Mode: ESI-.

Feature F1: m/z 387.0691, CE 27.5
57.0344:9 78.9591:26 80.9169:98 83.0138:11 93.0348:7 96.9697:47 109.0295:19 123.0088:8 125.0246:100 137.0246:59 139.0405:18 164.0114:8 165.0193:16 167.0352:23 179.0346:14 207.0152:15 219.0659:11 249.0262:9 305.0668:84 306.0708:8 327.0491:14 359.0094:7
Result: Losses from the precursor: C2H4O2 to 327.0491. Small ions: 139.0405 C7H7O3-, 125.0246 C6H5O3-, 109.0295 C6H5O2-, 93.0348 C6H5O-, 83.0138 C4H3O2-, 57.0344 C3H5O-.

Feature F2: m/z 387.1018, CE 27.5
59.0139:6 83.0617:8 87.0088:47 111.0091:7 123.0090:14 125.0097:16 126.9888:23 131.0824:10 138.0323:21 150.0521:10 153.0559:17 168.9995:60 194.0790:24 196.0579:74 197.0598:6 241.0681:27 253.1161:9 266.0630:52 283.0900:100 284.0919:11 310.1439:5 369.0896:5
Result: Small ions: 153.0559 C8H9O3-, 131.0824 C5H11N2O2-, 111.0091 C5H3O3-, 87.0088 C3H3O3-, 83.0617 C4H7N2-, 59.0139 C2H3O2-.

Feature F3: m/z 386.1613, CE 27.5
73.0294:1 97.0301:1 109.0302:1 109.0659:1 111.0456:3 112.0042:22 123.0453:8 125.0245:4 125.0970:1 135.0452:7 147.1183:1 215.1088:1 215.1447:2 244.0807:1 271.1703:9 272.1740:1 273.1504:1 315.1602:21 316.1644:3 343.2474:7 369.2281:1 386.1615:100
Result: Ion formula probably C21H24NO6-. Confidence 0.58.
Peaks:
386.1615 precursor
315.1602 C19H23O4- (loss of C2HNO2)
273.1504 C17H21O3- (loss of C4H3NO3)
271.1703 C18H23O2- (loss of C3HNO4)
215.1447 C15H19O- (loss of C6H5NO5)
215.1088 C14H15O2- (loss of C7H9NO4)
147.1183 C11H15-
135.0452 C8H7O2-
125.0970 C8H13O-
125.0245 C6H5O3-
123.0453 C7H7O2-
112.0042 C4H2NO3-
111.0456 C6H7O2-
109.0659 C7H9O-
109.0302 C6H5O2-
97.0301 C5H5O2-
73.0294 C3H5O2-

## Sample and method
Species named by the depositors: Callistemon rigidus
Mass spectrometer: Q Exactive
Dataset: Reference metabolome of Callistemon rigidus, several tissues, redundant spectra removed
